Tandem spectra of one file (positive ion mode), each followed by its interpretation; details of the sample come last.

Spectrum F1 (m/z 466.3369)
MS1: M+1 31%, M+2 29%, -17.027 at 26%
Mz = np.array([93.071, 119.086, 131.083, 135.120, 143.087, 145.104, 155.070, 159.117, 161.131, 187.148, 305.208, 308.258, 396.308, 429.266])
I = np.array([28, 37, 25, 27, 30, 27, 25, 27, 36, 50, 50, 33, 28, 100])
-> Fragments with one fitting formula: 159.117 C12H15+, 143.087 C11H11+, 119.086 C9H11+, 93.071 C7H9+. Retention 3.8 min.

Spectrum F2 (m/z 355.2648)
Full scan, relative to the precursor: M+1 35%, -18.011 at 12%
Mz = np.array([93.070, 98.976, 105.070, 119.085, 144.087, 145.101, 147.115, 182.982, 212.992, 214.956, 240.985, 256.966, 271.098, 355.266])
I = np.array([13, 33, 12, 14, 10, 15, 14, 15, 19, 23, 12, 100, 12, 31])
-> Tentative composition C24H35O2+. This scan alone may not settle the call. Some main peaks are unassigned, so the spectrum may be mixed. Retention 3.8 min.

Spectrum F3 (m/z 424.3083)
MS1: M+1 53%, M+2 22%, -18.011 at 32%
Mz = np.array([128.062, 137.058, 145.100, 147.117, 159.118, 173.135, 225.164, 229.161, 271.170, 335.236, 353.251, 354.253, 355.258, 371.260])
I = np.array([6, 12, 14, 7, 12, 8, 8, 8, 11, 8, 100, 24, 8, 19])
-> Ion C24H42NO5+, likely [M+NH4]+ of C24H38O5; structure open. Likely class: Steroids and steroid derivatives. (p = 0.84). Retention 3.8 min.
Candidates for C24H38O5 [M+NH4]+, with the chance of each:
27% 3beta,7alpha,12alpha-Trihydroxychol-5-en-24-oic Acid, CC(CCC(=O)O)C1CCC2C3C(O)C=C4CC(O)CCC4(C)C3CC(O)C12C
73% other
Fragment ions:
371.260: C24H35O3+
353.251: C24H33O2+
335.236: C24H31O+
229.161: C16H21O+
225.164: C17H21+
159.118: C12H15+
147.117: C11H15+

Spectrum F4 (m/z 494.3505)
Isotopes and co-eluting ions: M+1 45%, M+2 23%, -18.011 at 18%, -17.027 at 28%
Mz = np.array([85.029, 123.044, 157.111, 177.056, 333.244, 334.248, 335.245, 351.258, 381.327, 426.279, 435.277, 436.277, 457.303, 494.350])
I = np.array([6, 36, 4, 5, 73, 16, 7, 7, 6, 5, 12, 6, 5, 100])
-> Precursor loses C3H9N to 435.277. Fragments with one fitting formula: 85.029 C4H5O2+. Retention 3.8 min.

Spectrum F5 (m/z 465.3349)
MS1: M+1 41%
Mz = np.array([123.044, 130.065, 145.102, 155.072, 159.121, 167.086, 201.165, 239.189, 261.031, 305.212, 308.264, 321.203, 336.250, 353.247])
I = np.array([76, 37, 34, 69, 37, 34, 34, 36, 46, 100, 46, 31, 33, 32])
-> Tentative composition C26H45N2O5+. This ion alone may not settle the call. (p = 0.81). Retention 3.8 min.
Fragment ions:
353.247: C24H33O2+
305.212: C19H29O3+
201.165: C15H21+
167.086: C13H11+
155.072: C8H11O3+
145.102: C11H13+
130.065: C9H8N+
123.044: C7H7O2+

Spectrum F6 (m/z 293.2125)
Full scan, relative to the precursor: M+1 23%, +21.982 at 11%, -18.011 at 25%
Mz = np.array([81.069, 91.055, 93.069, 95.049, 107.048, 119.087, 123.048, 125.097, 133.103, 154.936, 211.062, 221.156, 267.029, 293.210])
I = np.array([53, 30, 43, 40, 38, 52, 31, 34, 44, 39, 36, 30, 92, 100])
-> Tentative composition C18H29O3+. Some main peaks are unassigned, so the spectrum may be mixed. Retention 3.8 min.

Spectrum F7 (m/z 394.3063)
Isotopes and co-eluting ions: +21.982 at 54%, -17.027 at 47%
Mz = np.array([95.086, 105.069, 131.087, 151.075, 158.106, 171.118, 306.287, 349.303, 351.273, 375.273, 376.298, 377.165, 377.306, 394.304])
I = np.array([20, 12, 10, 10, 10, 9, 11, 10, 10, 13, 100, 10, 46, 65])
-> Candidate ion formulas, none certain: C22H40N3O3+, score 0.65. If right, neutral C22H39N3O3, [M+H]+. Under C22H40N3O3+: fragment formulas: 376.298 C22H38N3O2+, 171.118 C13H15+, 151.075 C9H11O2+, 131.087 C10H11+, 95.086 C7H11+. Retention 3.8 min.

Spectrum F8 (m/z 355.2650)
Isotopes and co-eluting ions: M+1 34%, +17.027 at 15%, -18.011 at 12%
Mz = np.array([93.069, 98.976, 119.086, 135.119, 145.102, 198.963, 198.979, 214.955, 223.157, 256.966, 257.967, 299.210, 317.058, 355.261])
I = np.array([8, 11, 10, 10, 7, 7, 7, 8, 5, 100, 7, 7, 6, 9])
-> Tentative composition C24H35O2+. This scan alone may not settle the call. Some main peaks are unassigned, so the spectrum may be mixed. Retention 3.8 min.

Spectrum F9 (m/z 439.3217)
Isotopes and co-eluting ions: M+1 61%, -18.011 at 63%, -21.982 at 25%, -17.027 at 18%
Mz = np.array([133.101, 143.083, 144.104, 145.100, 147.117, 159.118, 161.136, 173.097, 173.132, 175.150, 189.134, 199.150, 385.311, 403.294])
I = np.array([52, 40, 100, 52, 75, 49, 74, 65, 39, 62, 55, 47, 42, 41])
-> Tentative composition C29H43O3+. This scan alone may not settle the call. Retention 3.8 min.

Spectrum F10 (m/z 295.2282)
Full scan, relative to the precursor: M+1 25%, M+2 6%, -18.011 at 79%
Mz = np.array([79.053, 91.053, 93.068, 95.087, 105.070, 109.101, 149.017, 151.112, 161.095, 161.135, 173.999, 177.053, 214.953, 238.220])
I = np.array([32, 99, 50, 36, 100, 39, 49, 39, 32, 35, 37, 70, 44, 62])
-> The ion is C18H31O3+. Some main peaks are unassigned, so the spectrum may be mixed. Retention 3.8 min.

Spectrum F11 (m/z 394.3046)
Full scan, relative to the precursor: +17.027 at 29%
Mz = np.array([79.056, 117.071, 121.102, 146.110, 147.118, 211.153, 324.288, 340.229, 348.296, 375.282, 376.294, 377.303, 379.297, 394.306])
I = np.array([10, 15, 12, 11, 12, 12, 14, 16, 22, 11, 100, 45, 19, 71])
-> Precursor loses H2O to 376.294. Fragments with one fitting formula: 147.118 C11H15+, 121.102 C9H13+, 117.071 C9H9+. Retention 3.8 min.

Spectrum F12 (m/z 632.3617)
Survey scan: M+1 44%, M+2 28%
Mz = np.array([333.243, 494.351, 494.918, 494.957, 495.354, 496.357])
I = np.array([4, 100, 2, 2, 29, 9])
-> Candidate ion formulas, none certain: C38H50NO7+, score 0.11. Retention 3.9 min.

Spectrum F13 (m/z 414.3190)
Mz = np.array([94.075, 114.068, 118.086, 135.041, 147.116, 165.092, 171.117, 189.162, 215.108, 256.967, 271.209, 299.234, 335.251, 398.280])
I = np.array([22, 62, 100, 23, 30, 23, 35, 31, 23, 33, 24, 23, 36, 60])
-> Fragments with one fitting formula: 171.117 C13H15+, 118.086 C5H12NO2+. The spectrum may be mixed. Retention 3.9 min.

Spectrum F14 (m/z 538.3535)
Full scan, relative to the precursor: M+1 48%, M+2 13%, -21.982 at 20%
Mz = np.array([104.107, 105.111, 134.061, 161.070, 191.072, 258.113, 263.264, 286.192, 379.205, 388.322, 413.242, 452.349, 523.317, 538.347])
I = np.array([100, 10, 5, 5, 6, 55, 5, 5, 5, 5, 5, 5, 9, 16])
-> Tentative composition C26H53NO8P+. Likely class: Glycerophospholipids. (p = 0.79). Retention 3.9 min.
Fragment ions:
538.347: C26H53NO8P+ (precursor)
452.349: C23H51NO5P+
388.322: C25H42NO2+
191.072: C11H11O3+
134.061: C8H8NO+
104.107: C5H14NO+

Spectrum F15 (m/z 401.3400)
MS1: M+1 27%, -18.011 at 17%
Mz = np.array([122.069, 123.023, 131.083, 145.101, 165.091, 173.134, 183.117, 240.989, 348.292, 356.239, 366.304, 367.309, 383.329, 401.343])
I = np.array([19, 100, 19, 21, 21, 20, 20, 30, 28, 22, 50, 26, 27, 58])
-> Precursor loses H2O to 383.329, H2O + NH3 to 366.304. Fragments with one fitting formula: 145.101 C11H13+. Retention 3.9 min.

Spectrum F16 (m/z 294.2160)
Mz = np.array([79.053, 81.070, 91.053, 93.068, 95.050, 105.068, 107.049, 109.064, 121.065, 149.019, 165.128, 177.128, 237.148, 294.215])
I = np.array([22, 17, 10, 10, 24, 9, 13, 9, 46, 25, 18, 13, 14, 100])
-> Ion C18H29O3+, likely [M+H]+ of C18H28O3; structure open. The selected precursor is its M+1 isotope peak. (p = 0.76). Retention 3.9 min.

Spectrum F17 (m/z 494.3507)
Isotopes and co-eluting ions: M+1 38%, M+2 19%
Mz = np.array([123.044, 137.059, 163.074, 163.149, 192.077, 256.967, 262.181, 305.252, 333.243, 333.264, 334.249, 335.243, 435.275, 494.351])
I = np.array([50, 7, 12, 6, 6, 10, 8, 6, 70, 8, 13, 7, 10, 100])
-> Tentative composition C28H48NO6+. (p = 0.61). Retention 3.9 min.
Fragment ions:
494.351: C28H48NO6+ (precursor)
435.275: C25H39O6+
335.243: C17H35O6+
333.264: C18H37O5+
333.243: C21H33O3+
262.181: C16H24NO2+
163.149: C12H19+
137.059: C8H9O2+
123.044: C7H7O2+

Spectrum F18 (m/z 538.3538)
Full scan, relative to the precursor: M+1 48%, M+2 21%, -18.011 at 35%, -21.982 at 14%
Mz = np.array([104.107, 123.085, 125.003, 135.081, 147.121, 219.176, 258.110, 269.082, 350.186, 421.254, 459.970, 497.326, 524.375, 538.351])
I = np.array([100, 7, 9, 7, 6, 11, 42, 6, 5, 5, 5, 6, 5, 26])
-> Tentative composition C26H53NO8P+. (p = 0.82). Retention 3.9 min.
Fragment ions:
538.351: C26H53NO8P+ (precursor)
497.326: C24H50O8P+
421.254: C24H38O4P+
258.110: C8H21NO6P+
219.176: C15H23O+
135.081: C9H11O+
104.107: C5H14NO+

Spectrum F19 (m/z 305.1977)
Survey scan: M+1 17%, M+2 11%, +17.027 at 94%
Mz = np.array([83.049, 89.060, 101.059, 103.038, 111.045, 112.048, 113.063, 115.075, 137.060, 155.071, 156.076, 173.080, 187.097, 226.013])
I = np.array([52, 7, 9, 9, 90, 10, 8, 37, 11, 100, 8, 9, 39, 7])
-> Tentatively 6-oxo-6-[2-(2-pentoxyethoxy)ethoxy]hexanoic acid, CCCCCOCCOCCOC(=O)CCCCC(=O)O or a related isomer (C15H28O6, [M+H]+). This ion alone may not settle the call. (p = 0.51). Retention 3.9 min.
Fragment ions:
187.097: C9H15O4+
173.080: C8H13O4+
155.071: C8H11O3+
137.060: C8H9O2+
115.075: C6H11O2+
111.045: C6H7O2+
101.059: C5H9O2+
89.060: C4H9O2+
83.049: C5H7O+

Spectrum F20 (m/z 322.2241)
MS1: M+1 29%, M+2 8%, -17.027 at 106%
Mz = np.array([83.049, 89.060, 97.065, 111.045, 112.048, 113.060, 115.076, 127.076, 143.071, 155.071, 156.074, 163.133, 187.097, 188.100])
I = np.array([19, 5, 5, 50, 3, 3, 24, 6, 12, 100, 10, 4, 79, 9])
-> Ion C15H32NO6+, likely [M+NH4]+ of C15H28O6; structure open. Likely class: Fatty Acyls. This ion alone may not settle the call. (p = 0.88). Retention 3.9 min.
Fragment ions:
155.071: C8H11O3+
143.071: C7H11O3+
127.076: C7H11O2+
115.076: C6H11O2+
111.045: C6H7O2+
97.065: C6H9O+
89.060: C4H9O2+
83.049: C5H7O+

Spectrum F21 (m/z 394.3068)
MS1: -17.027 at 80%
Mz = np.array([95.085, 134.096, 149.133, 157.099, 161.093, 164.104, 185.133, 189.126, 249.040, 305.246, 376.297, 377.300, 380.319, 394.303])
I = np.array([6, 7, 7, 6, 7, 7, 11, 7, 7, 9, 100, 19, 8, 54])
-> Candidate ion formulas, none certain: C22H40N3O3+, score 0.46. Fragments with one fitting formula: 149.133 C11H17+, 95.085 C7H11+. Retention 3.9 min.

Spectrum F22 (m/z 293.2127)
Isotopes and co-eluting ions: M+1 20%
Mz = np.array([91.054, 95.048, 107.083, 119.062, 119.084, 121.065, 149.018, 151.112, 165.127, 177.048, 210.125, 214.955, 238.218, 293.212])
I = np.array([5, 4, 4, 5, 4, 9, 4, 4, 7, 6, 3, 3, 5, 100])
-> The ion is C18H29O3+. Retention 3.9 min.

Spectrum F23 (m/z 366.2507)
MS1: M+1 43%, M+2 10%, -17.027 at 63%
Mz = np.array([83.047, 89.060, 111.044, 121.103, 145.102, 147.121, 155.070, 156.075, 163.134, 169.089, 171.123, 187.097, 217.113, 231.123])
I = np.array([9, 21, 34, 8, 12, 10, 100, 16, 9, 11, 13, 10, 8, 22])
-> Fragments with one fitting formula: 163.134 C8H19O3+, 145.102 C11H13+, 121.103 C9H13+, 89.060 C4H9O2+. Retention 3.9 min.

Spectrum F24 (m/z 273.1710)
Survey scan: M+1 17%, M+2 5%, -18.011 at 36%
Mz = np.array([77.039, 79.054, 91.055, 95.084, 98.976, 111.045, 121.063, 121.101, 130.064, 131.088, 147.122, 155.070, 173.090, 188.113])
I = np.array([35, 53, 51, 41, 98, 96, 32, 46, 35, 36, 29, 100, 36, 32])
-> Fragments with one fitting formula: 121.101 C9H13+, 79.054 C6H7+. Retention 3.9 min.

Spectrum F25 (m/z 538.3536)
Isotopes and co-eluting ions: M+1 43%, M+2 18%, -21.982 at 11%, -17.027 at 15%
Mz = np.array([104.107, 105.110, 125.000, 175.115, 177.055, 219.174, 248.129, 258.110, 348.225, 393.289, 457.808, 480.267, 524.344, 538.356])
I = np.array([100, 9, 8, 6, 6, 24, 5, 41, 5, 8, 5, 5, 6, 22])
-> Tentative composition C26H53NO8P+. Likely class: Glycerophospholipids. (p = 0.83). Retention 3.9 min.
Fragment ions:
538.356: C26H53NO8P+ (precursor)
258.110: C8H21NO6P+
248.129: C14H18NO3+
219.174: C15H23O+
177.055: C10H9O3+
125.000: C2H6O4P+
104.107: C5H14NO+

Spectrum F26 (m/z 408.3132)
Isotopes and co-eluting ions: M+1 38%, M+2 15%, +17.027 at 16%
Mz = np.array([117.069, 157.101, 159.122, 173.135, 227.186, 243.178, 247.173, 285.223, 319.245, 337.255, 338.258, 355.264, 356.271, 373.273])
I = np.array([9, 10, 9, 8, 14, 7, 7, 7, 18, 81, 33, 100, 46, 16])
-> The ion is C24H42NO4+. Likely class: Steroids and steroid derivatives. This scan alone may not settle the call. (p = 0.98). Retention 3.9 min.
Fragment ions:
373.273: C24H37O3+
355.264: C24H35O2+
337.255: C24H33O+
157.101: C12H13+

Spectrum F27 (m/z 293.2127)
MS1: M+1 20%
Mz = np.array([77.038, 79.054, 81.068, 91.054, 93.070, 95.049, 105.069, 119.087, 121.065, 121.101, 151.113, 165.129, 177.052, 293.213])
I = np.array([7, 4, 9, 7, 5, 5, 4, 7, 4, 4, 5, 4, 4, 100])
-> The ion is C18H29O3+. This scan alone may not settle the call. Retention 3.9 min.

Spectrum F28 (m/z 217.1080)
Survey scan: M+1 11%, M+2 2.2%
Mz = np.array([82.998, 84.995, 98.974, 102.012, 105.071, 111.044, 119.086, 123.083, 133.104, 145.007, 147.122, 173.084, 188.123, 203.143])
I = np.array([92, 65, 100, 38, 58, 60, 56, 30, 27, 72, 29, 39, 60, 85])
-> Tentative composition C10H17O5+. May be an in-source fragment. Some main peaks are unassigned, so the spectrum may be mixed. Retention 3.9 min.

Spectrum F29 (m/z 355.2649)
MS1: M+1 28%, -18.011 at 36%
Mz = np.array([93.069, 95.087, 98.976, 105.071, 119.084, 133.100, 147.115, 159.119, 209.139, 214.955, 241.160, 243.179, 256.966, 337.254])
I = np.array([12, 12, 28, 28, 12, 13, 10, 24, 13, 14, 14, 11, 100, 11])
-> Tentative composition C24H35O2+. Some main peaks are unassigned, so the spectrum may be mixed. Retention 3.9 min.

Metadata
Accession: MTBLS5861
